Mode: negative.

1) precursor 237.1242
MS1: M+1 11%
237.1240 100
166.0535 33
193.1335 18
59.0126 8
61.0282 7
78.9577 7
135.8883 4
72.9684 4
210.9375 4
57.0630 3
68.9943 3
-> Ion formula probably C12H17N2O3-. A better scan would help confirm this. Retention time: 1045 s. CE 35.

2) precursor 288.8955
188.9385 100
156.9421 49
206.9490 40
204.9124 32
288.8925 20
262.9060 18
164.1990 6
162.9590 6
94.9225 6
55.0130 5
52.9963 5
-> Reads as inorganic or metal-containing ion. Retention time: 1041 s. CE 35.

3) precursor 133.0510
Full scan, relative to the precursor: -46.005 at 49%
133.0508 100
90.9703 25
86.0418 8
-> Ion formula probably C5H9O4-. A better scan would help confirm this. Retention time: 1044 s. CE 35.

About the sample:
Source: Mus musculus
Acquired on: Thermo Q Exactive Orbitrap
This injection: time: embryonic day 12; treatment: 13C-glucose infusion of dam for 3 hours; genotype: Akita diabetic dam; health: diabetic pregnancy (hyperglycemic); material: fetal heart
Dataset: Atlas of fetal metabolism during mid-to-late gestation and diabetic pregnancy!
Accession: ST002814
